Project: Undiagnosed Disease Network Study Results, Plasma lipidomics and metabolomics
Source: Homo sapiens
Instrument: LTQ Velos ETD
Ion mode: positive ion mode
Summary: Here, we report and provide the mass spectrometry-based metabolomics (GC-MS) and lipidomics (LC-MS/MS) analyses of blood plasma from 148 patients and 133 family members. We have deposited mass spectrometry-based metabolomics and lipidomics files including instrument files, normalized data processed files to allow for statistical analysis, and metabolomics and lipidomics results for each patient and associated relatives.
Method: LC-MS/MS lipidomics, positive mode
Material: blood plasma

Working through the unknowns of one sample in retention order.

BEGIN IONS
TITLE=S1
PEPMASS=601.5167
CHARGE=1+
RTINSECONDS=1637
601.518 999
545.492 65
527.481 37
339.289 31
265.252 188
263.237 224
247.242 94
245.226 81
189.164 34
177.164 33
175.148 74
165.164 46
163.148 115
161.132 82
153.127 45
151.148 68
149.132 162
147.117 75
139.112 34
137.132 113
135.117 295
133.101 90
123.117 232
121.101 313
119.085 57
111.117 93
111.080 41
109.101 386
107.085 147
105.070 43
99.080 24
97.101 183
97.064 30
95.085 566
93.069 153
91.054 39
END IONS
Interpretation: Best ion formula, uncertain: C39H69O4+. (p = 0.85).
Assigned peaks: 601.518: C39H69O4+ (precursor) | 545.492: C36H65O3+ (loss of C3H4O) | 527.481: C36H63O2+ (loss of C3H6O2) | 339.289: C21H39O3+ | 265.252: C18H33O+ | 263.237: C18H31O+ | 247.242: C18H31+ | 245.226: C18H29+ | 189.164: C14H21+ | 177.164: C13H21+ | 175.148: C13H19+ | 165.164: C12H21+ | 163.148: C12H19+ | 161.132: C12H17+ | 153.127: C10H17O+ | 151.148: C11H19+ | 149.132: C11H17+ | 147.117: C11H15+ | 139.112: C9H15O+ | 137.132: C10H17+ | 135.117: C10H15+ | 133.101: C10H13+ | 123.117: C9H15+ | 121.101: C9H13+ | 119.085: C9H11+ | 111.117: C8H15+ | 111.080: C7H11O+ | 109.101: C8H13+ | 107.085: C8H11+ | 105.070: C8H9+ | 99.080: C6H11O+ | 97.101: C7H13+ | 97.064: C6H9O+ | 95.085: C7H11+ | 93.069: C7H9+ | 91.054: C7H7+

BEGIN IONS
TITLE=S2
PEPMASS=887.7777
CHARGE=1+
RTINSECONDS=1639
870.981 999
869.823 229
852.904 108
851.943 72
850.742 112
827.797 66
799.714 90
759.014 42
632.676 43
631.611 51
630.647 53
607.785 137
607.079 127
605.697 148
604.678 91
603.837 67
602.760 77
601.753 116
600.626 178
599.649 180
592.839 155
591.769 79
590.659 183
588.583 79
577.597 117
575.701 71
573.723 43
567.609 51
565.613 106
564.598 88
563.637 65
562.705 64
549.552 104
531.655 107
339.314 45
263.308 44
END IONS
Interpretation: Composition C55H103N2O6+; not identified further. Another ion of the same compound would help confirm this.

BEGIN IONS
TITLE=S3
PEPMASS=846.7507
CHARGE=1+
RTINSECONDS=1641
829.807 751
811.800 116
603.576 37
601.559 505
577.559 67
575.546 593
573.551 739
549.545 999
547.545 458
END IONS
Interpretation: Composition C53H100NO6+; not identified further. This scan alone may not settle the call.

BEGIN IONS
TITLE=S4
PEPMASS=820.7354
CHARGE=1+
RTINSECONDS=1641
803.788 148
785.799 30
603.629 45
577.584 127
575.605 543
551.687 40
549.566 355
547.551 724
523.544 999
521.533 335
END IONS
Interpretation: Best ion formula, uncertain: C51H98NO6+. This scan alone may not settle the call.

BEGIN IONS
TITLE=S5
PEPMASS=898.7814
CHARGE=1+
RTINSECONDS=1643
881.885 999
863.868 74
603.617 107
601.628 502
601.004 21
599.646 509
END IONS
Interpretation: Composition C57H104NO6+; not identified further. This scan alone may not settle the call.

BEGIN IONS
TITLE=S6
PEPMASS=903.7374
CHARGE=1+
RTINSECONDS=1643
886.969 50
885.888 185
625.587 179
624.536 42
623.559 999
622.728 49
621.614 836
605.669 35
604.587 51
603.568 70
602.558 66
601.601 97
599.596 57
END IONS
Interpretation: C57H100NaO6+; most likely C57H100O6 as [M+Na]+. No structure assigned. This scan alone may not settle the call. (p = 0.92).
Assigned peaks: 625.587: C41H78NaO2+ | 621.614: C41H81O3+ | 599.596: C38H79O4+

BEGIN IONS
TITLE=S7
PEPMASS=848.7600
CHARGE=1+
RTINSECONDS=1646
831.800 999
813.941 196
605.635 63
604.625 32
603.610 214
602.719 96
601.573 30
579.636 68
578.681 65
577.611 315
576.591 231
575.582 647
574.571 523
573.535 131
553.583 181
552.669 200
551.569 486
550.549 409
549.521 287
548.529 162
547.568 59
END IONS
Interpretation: Best ion formula, uncertain: C53H100NO6+. The selected precursor is its M+2 isotope peak.

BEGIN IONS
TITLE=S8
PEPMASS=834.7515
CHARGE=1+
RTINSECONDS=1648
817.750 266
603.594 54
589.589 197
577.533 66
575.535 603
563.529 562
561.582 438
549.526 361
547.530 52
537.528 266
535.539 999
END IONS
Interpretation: Best ion formula, uncertain: C52H100NO6+.

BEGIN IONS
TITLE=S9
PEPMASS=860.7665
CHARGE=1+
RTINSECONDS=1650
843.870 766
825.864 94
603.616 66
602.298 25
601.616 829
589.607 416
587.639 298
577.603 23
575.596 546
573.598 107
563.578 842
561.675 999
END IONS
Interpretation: Best ion formula, uncertain: C54H102NO6+.

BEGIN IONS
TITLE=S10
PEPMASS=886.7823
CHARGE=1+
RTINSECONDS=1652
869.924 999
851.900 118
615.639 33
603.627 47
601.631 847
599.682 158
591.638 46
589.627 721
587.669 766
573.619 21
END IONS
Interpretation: Best ion formula, uncertain: C56H104NO6+.

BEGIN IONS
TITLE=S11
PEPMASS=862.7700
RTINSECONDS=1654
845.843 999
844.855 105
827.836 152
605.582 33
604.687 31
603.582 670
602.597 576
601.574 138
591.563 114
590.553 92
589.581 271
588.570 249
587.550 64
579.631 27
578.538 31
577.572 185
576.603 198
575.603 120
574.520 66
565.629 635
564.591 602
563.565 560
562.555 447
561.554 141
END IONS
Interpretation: Best ion formula, uncertain: C54H102NO6+. The selected precursor is its M+2 isotope peak.

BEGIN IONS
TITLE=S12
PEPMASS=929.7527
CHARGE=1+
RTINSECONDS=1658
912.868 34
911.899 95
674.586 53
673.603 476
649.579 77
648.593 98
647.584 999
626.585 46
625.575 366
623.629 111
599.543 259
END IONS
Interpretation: Composition C59H102NaO6+; not identified further. This scan alone may not settle the call.

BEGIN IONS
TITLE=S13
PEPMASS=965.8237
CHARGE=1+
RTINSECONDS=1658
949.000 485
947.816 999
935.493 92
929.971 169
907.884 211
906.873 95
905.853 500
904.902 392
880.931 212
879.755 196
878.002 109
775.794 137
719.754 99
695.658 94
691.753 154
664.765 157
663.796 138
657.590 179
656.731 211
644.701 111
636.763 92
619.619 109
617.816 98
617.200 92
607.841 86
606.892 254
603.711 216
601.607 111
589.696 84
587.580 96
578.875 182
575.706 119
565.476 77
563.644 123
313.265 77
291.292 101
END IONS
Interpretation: Best ion formula, uncertain: C61H109N2O6+. Another ion of the same compound would help confirm this.

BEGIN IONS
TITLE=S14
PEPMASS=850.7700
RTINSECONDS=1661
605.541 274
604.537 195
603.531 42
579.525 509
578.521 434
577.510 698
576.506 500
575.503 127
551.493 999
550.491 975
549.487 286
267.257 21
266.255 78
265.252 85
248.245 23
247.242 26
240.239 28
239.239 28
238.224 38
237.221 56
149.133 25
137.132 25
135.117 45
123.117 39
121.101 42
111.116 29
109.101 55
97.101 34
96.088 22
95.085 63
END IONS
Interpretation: Best ion formula, uncertain: C53H102NO6+. The selected precursor is its M+2 isotope peak.

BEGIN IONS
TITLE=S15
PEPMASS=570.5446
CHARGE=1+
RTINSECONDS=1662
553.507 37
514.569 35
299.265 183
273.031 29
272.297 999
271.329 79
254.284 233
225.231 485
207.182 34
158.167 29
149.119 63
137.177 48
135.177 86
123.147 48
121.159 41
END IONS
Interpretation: Best ion formula, uncertain: C35H72NO4+. This scan alone may not settle the call.

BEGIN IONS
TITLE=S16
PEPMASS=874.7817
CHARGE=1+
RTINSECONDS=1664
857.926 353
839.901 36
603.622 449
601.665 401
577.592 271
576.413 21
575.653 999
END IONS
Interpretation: Best ion formula, uncertain: C55H104NO6+. This scan alone may not settle the call.
